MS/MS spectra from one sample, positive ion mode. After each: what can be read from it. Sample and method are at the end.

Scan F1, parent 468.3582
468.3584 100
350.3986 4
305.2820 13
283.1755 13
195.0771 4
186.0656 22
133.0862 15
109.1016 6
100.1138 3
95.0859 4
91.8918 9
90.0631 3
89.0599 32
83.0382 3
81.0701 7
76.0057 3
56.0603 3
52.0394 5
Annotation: Fragments with one fitting formula: 133.0862 C6H13O3+, 109.1016 C8H13+, 95.0859 C7H11+, 89.0599 C4H9O2+, 81.0701 C6H9+. Commonly read as 133.0862 (polyethylene glycol unit), 89.0599 (polyethylene glycol unit), though other structures fit. No confident formula. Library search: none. Retention time: 7.2 min.

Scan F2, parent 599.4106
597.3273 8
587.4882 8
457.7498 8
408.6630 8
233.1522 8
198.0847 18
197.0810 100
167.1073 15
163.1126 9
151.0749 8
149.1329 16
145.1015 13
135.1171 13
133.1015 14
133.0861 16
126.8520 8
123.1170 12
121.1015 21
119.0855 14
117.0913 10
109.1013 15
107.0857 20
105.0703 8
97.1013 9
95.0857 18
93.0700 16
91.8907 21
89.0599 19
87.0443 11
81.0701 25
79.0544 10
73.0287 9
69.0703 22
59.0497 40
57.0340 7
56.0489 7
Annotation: Best ion formula, uncertain: C40H55O4+. This scan alone may not settle the call. Confidence 0.78. Retention time: 7.2 min.
Peaks:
197.0810: C10H13O4+
167.1073: C10H15O2+
163.1126: C11H15O+
151.0749: C9H11O2+
149.1329: C11H17+
145.1015: C11H13+
135.1171: C10H15+
133.1015: C10H13+
123.1170: C9H15+
119.0855: C9H11+
117.0913: C6H13O2+
109.1013: C8H13+
107.0857: C8H11+
105.0703: C8H9+
97.1013: C7H13+
95.0857: C7H11+
93.0700: C7H9+
87.0443: C4H7O2+
81.0701: C6H9+
79.0544: C6H7+
73.0287: C3H5O2+
69.0703: C5H9+
59.0497: C3H7O+
57.0340: C3H5O+

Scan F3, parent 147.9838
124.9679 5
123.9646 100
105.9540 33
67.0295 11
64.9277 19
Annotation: Likely inorganic or metal-containing ion. Confidence 0.80. Retention time: 7.2 min.

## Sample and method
Source: Mus musculus
Instrument: Q Exactive
Method: C18 positive mode DDA Q Exactive
Material: feces
Study: Maternal Infant Mouse Antibiotics
